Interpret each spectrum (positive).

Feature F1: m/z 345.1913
133.0647, 74 [C9H9O+]; 143.0856, 107 [C11H11+]; 157.1013, 115 [C12H13+]; 185.0961, 208 [C13H13O+]; 189.0910, 102 [C12H13O2+]; 203.1066, 985; 213.0911, 113 [C14H13O2+]; 217.1225, 93 [C14H17O2+]; 231.1016, 774 [C14H15O3+]; 245.1171, 85 [C15H17O3+]; 249.1120, 238 [C14H17O4+ loss of C3H12O3]; 263.1276, 999 [C15H19O4+ loss of C2H10O3]; 277.1432, 119 [C16H21O4+ loss of CH8O3]; 295.1536, 108 [C16H23O5+ loss of CH6O2]
Best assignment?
Likely formula C17H28O7 ([M+H]+, ion C17H29O7+). Estimated probability 0.88. It comes off at 7.4 min.

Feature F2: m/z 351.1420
119.0856, 77 [C9H11+]; 145.1012, 84 [C11H13+]; 163.0751, 72 [C10H11O2+]; 171.1172, 77 [C13H15+]; 185.1324, 75 [C14H17+]; 227.1433, 74; 231.1383, 77 [C15H19O2+]; 259.1334, 83 [C16H19O3+ loss of H5NaO4]; 273.1487, 135; 287.1637, 111; 305.1742, 74; 315.1589, 79; 333.1697, 145; 351.1419, 999 [precursor]
What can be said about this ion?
Likely formula C16H24O7 ([M+Na]+, ion C16H24NaO7+). Another ion of the same compound would help confirm this. Estimated probability 0.93. It comes off at 7.5 min.

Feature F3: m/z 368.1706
202.0862, 87 [C12H12NO2+]; 230.0813, 158; 234.1125, 134 [C13H16NO3+]; 250.1073, 113 [C13H16NO4+]; 262.1073, 192 [C14H16NO4+]; 272.0916, 98 [C15H14NO4+ loss of C3H12O3]; 276.1229, 213 [C15H18NO4+ loss of C3H8O3]; 294.1335, 118 [C15H20NO5+ loss of C3H6O2]; 304.1176, 312 [C16H18NO5+ loss of C2H8O2]; 308.1488, 420 [C16H22NO5+ loss of C2H4O2]; 333.1695, 80; 336.1440, 999 [C17H22NO6+ loss of CH4O]; 351.1805, 61; 368.1713, 49 [precursor]
What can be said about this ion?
Likely formula C18H25NO7 ([M+H]+, ion C18H26NO7+). Estimated probability 0.85. It comes off at 7.5 min.

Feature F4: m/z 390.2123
151.0757, 237 [C9H11O2+]; 203.1066, 248 [C13H15O2+]; 213.0913, 234 [C14H13O2+]; 231.1013, 425; 245.1177, 268 [C15H17O3+]; 249.1118, 314; 259.0966, 443 [C15H15O4+]; 263.1274, 368 [C15H19O4+]; 273.0767, 239; 291.1223, 661 [C16H19O5+ loss of C2H13NO3]; 309.1321, 437 [C16H21O6+ loss of C2H11NO2]; 322.2375, 444; 323.1490, 999 [C17H23O6+ loss of CH9NO2]; 373.1592, 254
What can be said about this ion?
Likely formula C18H28O8 ([M+NH4]+, ion C18H32NO8+). Estimated probability 0.88. It comes off at 7.5 min.

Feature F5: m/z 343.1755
159.0805, 198 [C11H11O+]; 173.0963, 209 [C12H13O+]; 187.0754, 143 [C12H11O2+]; 191.1066, 126 [C12H15O2+]; 201.0909, 404; 205.0858, 114; 219.1015, 314; 229.0861, 258 [C14H13O3+]; 233.1170, 354 [C14H17O3+]; 237.1109, 166; 247.0966, 394 [C14H15O4+ loss of C3H12O3]; 251.1271, 191 [C14H19O4+ loss of C3H8O3]; 261.1119, 911 [C15H17O4+ loss of C2H10O3]; 279.1223, 999 [C15H19O5+ loss of C2H8O2]
Best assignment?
Likely formula C17H26O7 ([M+H]+, ion C17H27O7+). Estimated probability 0.87. It comes off at 7.6 min.

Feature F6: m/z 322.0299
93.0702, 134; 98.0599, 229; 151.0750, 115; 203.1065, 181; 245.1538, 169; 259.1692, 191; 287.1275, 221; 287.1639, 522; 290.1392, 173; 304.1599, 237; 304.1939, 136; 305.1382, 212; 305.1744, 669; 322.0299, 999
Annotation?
Fragments with one fitting formula: 98.0599 C5H8NO+, 93.0702 C7H9+. It comes off at 7.6 min.

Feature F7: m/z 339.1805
145.1010, 362 [C11H13+]; 159.0809, 377 [C11H11O+]; 173.0961, 941 [C12H13O+]; 187.1121, 473 [C13H15O+]; 201.0911, 764; 215.1072, 908; 229.1218, 320 [C15H17O2+]; 233.1169, 573 [C14H17O3+]; 243.1015, 650 [C15H15O3+ loss of C3H12O3]; 247.1325, 806 [C15H19O3+ loss of C3H8O3]; 261.1477, 420 [C16H21O3+ loss of C2H6O3]; 275.1277, 999 [C16H19O4+ loss of C2H8O2]; 307.1536, 399 [C17H23O5+ loss of CH4O]; 321.1694, 487 [C18H25O5+ loss of H2O]
What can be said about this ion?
Likely formula C18H26O6 ([M+H]+, ion C18H27O6+). Estimated probability 0.87. It comes off at 7.6 min.

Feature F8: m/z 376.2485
171.0804, 106 [C12H11O+]; 185.0961, 121 [C13H13O+]; 199.1117, 290 [C14H15O+]; 217.1224, 420 [C14H17O2+]; 227.1068, 340; 231.1380, 156 [C15H19O2+]; 245.1171, 916 [C15H17O3+]; 259.1327, 256 [C16H19O3+]; 263.1276, 169 [C15H19O4+]; 277.1431, 999 [C16H21O4+ loss of C6H13N]; 291.1587, 296 [C17H23O4+ loss of C5H11N]; 309.1691, 334; 344.2224, 84 [C21H30NO3+ loss of CH4O]; 376.2488, 329 [precursor]
What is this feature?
Tentative composition C22H34NO4+. Another ion of the same compound would help confirm this. Estimated probability 0.54. It comes off at 7.6 min.

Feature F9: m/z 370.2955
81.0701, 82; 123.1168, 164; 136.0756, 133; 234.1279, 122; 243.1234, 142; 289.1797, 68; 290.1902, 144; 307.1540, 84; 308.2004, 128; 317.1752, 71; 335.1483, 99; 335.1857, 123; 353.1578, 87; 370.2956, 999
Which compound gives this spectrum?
Tentative composition C21H40NO4+. It comes off at 7.6 min.

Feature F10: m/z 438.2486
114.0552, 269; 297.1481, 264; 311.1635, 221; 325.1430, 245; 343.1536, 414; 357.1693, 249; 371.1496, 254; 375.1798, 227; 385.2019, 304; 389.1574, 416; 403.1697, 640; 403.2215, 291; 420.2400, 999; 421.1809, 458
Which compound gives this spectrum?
Fragments with one fitting formula: 114.0552 C5H8NO2+. It comes off at 7.7 min.

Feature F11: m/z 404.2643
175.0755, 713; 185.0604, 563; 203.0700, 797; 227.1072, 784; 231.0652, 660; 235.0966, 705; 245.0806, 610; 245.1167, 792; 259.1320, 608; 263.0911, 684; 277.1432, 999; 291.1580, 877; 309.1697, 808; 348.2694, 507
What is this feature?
Tentative composition C20H38NO7+. This spectrum alone may not be enough to confirm it. It comes off at 7.7 min.

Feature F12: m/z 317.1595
97.0648, 206 [C6H9O+]; 123.0440, 107 [C7H7O2+]; 141.0546, 997 [C7H9O3+]; 159.0653, 331 [C7H11O4+]; 187.0601, 776 [C8H11O5+]; 195.1378, 81 [C12H19O2+]; 197.1170, 169 [C11H17O3+]; 215.1434, 104; 219.1018, 92 [C13H15O3+ loss of C2H10O4]; 225.1120, 82 [C12H17O4+ loss of C3H8O3]; 239.1253, 129; 243.1225, 999 [C12H19O5+ loss of C3H6O2]; 257.1376, 337 [C13H21O5+ loss of C2H4O2]; 285.1300, 145
What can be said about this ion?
Likely formula C15H24O7 ([M+H]+, ion C15H25O7+). Estimated probability 0.90. It comes off at 7.7 min.

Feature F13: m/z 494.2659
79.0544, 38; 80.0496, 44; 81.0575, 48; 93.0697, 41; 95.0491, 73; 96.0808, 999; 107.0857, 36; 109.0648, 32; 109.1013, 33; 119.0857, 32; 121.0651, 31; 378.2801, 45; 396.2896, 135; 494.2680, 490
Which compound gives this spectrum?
Tentative formulas, best first: C28H36N3O5+ (score 0.51, explains 85%). The first would be C28H35N3O5 as [M+H]+. If C28H36N3O5+: fragment formulas: 378.2801 C26H36NO+, 96.0808 C6H10N+, 95.0491 C6H7O+, 93.0697 C7H9+, 80.0496 C5H6N+. It comes off at 7.7 min.

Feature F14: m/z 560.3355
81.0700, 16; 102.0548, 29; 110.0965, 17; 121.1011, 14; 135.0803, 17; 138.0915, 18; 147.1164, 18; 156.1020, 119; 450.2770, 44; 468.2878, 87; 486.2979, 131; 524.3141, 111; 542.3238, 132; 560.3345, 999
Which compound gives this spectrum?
Neutral losses: H2O to 542.3238, 2 H2O to 524.3141. Tentative formulas, best first: C28H51NO8P+ (score 0.84, explains 100%). The first would be C28H50NO8P as [M+H]+. If C28H51NO8P+: fragment formulas: 542.3238 C28H49NO7P+, 524.3141 C28H47NO6P+, 486.2979 C25H45NO6P+, 468.2878 C25H43NO5P+, 450.2770 C25H41NO4P+, 156.1020 C8H14NO2+, 147.1164 C11H15+, 138.0915 C8H12NO+, 135.0803 C9H11O+, 121.1011 C9H13+, 110.0965 C7H12N+, 102.0548 C4H8NO2+, 81.0700 C6H9+. It comes off at 7.8 min.

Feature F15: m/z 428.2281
255.1365, 467; 273.1486, 455; 287.1633, 398 [C18H23O3+]; 301.1432, 529 [C18H21O4+]; 315.1587, 782 [C19H23O4+]; 319.1547, 410 [C18H23O5+]; 333.1700, 825 [C19H25O5+ loss of C2H9NO3]; 343.1537, 568 [C20H23O5+ loss of CH11NO3]; 347.1873, 429; 351.1812, 441 [C19H27O6+ loss of C2H7NO2]; 361.1653, 970 [C20H25O6+ loss of CH9NO2]; 375.1794, 673 [C21H27O6+ loss of 2 H2O + NH3]; 379.1785, 666; 393.1926, 999
What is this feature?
Likely formula C21H30O8 ([M+NH4]+, ion C21H34NO8+). Estimated probability 0.95. It comes off at 7.8 min.

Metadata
Source given for the study: environmental samples
Instrument: Q Exactive
Preparation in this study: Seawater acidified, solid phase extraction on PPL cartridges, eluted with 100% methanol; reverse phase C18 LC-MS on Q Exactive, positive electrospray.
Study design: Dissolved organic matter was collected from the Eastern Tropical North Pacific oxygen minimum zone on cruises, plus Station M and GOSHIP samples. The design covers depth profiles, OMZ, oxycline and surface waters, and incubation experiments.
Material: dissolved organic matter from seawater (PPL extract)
Extract: solid phase extraction (PPL), methanol
Method: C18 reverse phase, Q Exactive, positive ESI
Title: Lab ETNP 2017 and 2018
